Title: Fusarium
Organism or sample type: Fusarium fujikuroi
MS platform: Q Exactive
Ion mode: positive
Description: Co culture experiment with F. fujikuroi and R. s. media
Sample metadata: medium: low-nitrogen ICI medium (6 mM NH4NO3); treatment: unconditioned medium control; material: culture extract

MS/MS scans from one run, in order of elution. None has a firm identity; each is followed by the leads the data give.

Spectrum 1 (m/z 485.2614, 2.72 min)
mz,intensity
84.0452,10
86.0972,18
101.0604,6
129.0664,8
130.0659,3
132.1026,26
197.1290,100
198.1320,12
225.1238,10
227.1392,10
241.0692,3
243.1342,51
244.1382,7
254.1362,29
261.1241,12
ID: Ion formula probably C22H37N4O8+. Confidence 0.90.
Assigned peaks: 84.0452 C4H6NO+; 86.0972 C5H12N+; 101.0604 C5H9O2+; 129.0664 C5H9N2O2+; 132.1026 C6H14NO2+; 197.1290 C10H17N2O2+; 225.1238 C11H17N2O3+; 227.1392 C11H19N2O3+; 243.1342 C11H19N2O4+; 254.1362 C8H20N3O6+; 261.1241 C14H17N2O3+

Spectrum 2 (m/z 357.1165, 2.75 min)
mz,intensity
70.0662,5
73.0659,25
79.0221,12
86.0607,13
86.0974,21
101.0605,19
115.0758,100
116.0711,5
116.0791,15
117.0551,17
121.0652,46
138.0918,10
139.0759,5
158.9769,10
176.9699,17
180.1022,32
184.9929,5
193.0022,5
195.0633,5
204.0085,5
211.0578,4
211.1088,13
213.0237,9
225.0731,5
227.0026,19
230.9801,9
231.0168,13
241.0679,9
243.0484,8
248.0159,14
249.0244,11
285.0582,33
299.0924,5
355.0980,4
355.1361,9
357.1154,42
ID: Small ions: 117.0551 C5H9O3+, 101.0605 C5H9O2+, 86.0974 C5H12N+, 86.0607 C4H8NO+, 73.0659 C4H9O+, 70.0662 C4H8N+.

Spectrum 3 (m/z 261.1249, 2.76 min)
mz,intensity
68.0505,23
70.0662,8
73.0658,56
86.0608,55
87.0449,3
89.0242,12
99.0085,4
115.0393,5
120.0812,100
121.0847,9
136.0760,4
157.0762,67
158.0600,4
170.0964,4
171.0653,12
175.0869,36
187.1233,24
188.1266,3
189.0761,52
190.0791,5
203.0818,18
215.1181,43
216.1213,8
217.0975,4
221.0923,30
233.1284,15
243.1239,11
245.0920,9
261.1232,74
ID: Ion C14H17N2O3+, likely [M+H]+ of C14H16N2O3; structure open. Confidence 0.74.
Assigned peaks: 68.0505 C4H6N+; 70.0662 C4H8N+; 73.0658 C4H9O+; 86.0608 C4H8NO+; 89.0242 C3H5O3+; 115.0393 C5H7O3+; 120.0812 C8H10N+; 157.0762 C10H9N2+; 158.0600 C10H8NO+; 170.0964 C12H12N+; 175.0869 C10H11N2O+; 187.1233 C12H15N2+; 203.0818 C11H11N2O2+; 215.1181 C13H15N2O+; 217.0975 C12H13N2O2+; 221.0923 C11H13N2O3+; 233.1284 C13H17N2O2+; 245.0920 C13H13N2O3+; 261.1232 C14H17N2O3+ (precursor)

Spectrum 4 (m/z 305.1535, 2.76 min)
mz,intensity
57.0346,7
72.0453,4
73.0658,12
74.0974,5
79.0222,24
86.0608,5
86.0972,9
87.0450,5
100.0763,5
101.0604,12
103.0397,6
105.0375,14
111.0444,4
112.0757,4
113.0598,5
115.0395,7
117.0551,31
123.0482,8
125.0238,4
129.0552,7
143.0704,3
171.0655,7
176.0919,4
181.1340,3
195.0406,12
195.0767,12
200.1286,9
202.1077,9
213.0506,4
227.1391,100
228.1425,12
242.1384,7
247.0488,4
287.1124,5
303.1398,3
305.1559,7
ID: Ranked ion formulas (unconfirmed): C13H25N2O4S+ (score 0.16, explains 90%). Small ions: 117.0551 C5H9O3+, 115.0395 C5H7O3+, 103.0397 C4H7O3+, 101.0604 C5H9O2+, 100.0763 C5H10NO+, 87.0450 C4H7O2+, 86.0972 C5H12N+, 86.0608 C4H8NO+, 73.0658 C4H9O+, 57.0346 C3H5O+.

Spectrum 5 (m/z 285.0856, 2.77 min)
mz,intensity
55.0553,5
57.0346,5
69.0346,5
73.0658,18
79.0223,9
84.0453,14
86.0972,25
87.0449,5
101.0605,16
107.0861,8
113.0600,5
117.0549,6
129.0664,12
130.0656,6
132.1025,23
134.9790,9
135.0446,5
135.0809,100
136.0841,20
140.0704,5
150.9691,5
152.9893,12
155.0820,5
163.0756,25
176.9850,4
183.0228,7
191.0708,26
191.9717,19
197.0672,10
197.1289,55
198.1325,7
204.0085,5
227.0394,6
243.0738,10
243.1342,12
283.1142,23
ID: Small ions: 130.0656 C9H8N+, 129.0664 C5H9N2O2+, 117.0549 C5H9O3+, 107.0861 C8H11+, 101.0605 C5H9O2+, 87.0449 C4H7O2+, 86.0972 C5H12N+, 84.0453 C4H6NO+, 73.0658 C4H9O+.

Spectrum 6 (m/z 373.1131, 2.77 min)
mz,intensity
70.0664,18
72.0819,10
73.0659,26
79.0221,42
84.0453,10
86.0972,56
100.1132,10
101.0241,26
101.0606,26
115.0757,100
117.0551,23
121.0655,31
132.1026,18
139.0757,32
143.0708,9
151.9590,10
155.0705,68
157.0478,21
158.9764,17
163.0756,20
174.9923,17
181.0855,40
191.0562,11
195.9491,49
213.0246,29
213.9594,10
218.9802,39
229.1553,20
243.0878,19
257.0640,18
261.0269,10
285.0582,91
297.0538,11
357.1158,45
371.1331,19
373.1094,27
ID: Small ions: 132.1026 C6H14NO2+, 121.0655 C8H9O+, 117.0551 C5H9O3+, 101.0606 C5H9O2+, 101.0241 C4H5O3+, 100.1132 C6H14N+, 86.0972 C5H12N+, 84.0453 C4H6NO+, 73.0659 C4H9O+, 72.0819 C4H10N+.

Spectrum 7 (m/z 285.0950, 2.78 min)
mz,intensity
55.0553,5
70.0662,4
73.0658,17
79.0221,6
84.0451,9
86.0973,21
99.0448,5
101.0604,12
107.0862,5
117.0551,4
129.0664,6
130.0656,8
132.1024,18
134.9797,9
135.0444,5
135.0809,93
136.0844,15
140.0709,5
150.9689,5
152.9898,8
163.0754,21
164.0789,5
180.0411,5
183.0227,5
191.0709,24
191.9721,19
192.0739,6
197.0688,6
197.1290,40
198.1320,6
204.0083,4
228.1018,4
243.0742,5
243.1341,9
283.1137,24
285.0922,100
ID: Small ions: 130.0656 C9H8N+, 129.0664 C5H9N2O2+, 107.0862 C8H11+, 101.0604 C5H9O2+, 99.0448 C5H7O2+, 84.0451 C4H6NO+, 73.0658 C4H9O+.

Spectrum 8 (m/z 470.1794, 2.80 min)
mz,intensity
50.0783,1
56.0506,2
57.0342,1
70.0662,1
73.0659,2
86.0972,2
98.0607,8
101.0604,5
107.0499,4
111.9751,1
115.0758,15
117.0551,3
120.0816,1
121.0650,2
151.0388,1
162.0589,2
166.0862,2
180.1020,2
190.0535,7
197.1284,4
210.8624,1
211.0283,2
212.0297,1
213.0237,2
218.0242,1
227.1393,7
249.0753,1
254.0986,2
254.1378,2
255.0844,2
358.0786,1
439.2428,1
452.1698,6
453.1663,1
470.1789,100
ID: Ion C23H29NNaO8+, likely [M+Na]+ of C23H29NO8; structure open. This ion alone may not settle the call. Confidence 0.73.
Assigned peaks: 56.0506 C3H6N+; 57.0342 C3H5O+; 70.0662 C4H8N+; 73.0659 C4H9O+; 86.0972 C5H12N+; 98.0607 C5H8NO+; 101.0604 C5H9O2+; 107.0499 C7H7O+; 115.0758 C6H11O2+; 117.0551 C5H9O3+; 120.0816 C8H10N+; 121.0650 C8H9O+; 151.0388 C8H7O3+; 166.0862 C9H12NO2+; 180.1020 C10H14NO2+; 254.0986 C19H12N+; 254.1378 C11H21NNaO4+; 255.0844 C10H16NaO6+; 452.1698 C23H27NNaO7+; 470.1789 C23H29NNaO8+ (precursor)

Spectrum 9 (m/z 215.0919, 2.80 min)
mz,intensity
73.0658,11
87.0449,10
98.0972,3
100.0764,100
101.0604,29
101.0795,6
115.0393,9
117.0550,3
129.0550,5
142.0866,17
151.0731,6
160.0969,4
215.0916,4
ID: Small ions: 115.0393 C5H7O3+, 101.0604 C5H9O2+, 87.0449 C4H7O2+, 73.0658 C4H9O+.

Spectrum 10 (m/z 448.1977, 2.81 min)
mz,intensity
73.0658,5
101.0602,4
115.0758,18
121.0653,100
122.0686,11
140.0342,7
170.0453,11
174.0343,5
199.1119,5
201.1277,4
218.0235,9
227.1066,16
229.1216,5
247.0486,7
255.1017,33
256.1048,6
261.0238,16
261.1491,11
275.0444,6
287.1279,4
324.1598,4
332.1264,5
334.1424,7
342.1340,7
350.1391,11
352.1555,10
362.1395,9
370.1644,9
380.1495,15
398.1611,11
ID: Ion formula probably C23H30NO8+. A better scan would help confirm this. Confidence 0.66.
Assigned peaks: 73.0658 C4H9O+; 101.0602 C5H9O2+; 115.0758 C6H11O2+; 121.0653 C8H9O+; 140.0342 C6H6NO3+; 170.0453 C7H8NO4+; 199.1119 C14H15O+; 201.1277 C14H17O+; 227.1066 C15H15O2+; 255.1017 C16H15O3+; 261.1491 C16H21O3+; 287.1279 C17H19O4+; 324.1598 C20H22NO3+; 342.1340 C19H20NO5+; 350.1391 C21H20NO4+; 352.1555 C21H22NO4+; 362.1395 C22H20NO4+; 370.1644 C21H24NO5+; 380.1495 C22H22NO5+; 398.1611 C22H24NO6+

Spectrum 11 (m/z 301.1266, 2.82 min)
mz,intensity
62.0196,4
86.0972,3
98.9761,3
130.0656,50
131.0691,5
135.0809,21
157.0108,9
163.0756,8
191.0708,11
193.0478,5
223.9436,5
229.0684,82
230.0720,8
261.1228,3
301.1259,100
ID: Ion formula probably C12H22NaO7+. This ion alone may not settle the call. Confidence 0.61.
Assigned peaks: 135.0809 C9H11O+; 157.0108 C4H6NaO5+; 163.0756 C10H11O2+; 191.0708 C11H11O3+; 229.0684 C8H14NaO6+; 301.1259 C12H22NaO7+ (precursor)

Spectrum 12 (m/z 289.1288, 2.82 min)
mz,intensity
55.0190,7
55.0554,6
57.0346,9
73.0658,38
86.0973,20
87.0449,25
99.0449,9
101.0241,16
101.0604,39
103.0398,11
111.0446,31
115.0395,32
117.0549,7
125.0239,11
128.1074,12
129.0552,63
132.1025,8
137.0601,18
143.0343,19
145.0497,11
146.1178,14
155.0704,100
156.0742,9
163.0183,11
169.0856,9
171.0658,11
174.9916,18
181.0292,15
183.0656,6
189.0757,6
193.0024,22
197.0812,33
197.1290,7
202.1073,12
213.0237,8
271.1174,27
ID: Ranked ion formulas (unconfirmed): C14H17N4O3+ (score 0.37, explains 82%). Small ions: 117.0549 C5H9O3+, 115.0395 C5H7O3+, 111.0446 C6H7O2+, 103.0398 C4H7O3+, 101.0604 C5H9O2+, 101.0241 C4H5O3+, 99.0449 C5H7O2+, 87.0449 C4H7O2+, 86.0973 C5H12N+, 73.0658 C4H9O+, 57.0346 C3H5O+, 55.0554 C4H7+, 55.0190 C3H3O+.

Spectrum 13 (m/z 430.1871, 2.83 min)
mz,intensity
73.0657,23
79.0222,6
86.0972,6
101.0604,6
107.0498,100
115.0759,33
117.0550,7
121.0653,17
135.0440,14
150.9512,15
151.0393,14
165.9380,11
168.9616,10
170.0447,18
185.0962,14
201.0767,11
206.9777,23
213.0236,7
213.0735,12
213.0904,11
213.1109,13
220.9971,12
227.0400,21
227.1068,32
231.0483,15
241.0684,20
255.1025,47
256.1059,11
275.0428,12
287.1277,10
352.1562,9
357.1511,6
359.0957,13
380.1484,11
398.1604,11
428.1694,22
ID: Likely metal adduct ion. Confidence 0.55.

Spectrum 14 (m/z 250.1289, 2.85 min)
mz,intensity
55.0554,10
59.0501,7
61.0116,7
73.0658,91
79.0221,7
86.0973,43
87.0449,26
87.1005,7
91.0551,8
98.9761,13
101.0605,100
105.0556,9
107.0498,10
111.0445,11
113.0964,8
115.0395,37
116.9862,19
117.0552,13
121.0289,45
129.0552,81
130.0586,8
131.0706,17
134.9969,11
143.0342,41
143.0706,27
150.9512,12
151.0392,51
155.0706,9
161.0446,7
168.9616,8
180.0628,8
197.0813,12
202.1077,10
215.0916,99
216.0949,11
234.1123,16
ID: Ion formula probably C10H20NO6+. Confidence 0.79.
Assigned peaks: 55.0554 C4H7+; 59.0501 C3H7O+; 73.0658 C4H9O+; 87.0449 C4H7O2+; 91.0551 C7H7+; 101.0605 C5H9O2+; 105.0556 C4H9O3+; 107.0498 C7H7O+; 111.0445 C6H7O2+; 113.0964 C7H13O+; 115.0395 C5H7O3+; 117.0552 C5H9O3+; 121.0289 C7H5O2+; 129.0552 C6H9O3+; 131.0706 C6H11O3+; 143.0706 C7H11O3+; 151.0392 C8H7O3+; 155.0706 C8H11O3+; 161.0446 C6H9O5+; 197.0813 C10H13O4+; 202.1077 C9H16NO4+; 215.0916 C10H15O5+

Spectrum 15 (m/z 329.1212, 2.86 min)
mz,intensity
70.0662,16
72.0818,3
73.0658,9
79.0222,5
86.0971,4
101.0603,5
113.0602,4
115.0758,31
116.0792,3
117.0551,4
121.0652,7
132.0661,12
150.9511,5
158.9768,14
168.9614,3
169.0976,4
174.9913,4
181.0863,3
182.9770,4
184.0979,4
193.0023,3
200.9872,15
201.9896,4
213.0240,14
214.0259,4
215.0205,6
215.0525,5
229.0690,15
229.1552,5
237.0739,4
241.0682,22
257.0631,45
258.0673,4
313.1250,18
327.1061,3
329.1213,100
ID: Small ions: 132.0661 C5H10NO3+, 117.0551 C5H9O3+, 101.0603 C5H9O2+, 86.0971 C5H12N+, 73.0658 C4H9O+, 72.0818 C4H10N+, 70.0662 C4H8N+.

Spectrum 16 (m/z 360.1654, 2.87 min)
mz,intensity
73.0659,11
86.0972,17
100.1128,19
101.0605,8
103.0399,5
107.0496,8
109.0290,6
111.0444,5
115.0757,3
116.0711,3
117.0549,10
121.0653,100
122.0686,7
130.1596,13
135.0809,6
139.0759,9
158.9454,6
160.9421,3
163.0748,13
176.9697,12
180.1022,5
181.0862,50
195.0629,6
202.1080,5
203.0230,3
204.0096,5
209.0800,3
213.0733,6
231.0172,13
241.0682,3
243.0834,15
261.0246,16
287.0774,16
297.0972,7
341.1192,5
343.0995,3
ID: Ion C16H26NO8+, likely [M+NH4]+ of C16H22O8; structure open. Confidence 0.82.
Assigned peaks: 73.0659 C4H9O+; 101.0605 C5H9O2+; 103.0399 C4H7O3+; 107.0496 C7H7O+; 109.0290 C6H5O2+; 111.0444 C6H7O2+; 117.0549 C5H9O3+; 121.0653 C8H9O+; 135.0809 C9H11O+; 139.0759 C8H11O2+; 180.1022 C10H14NO2+; 181.0862 C10H13O3+; 202.1080 C9H16NO4+; 287.0774 C12H15O8+; 297.0972 C14H17O7+
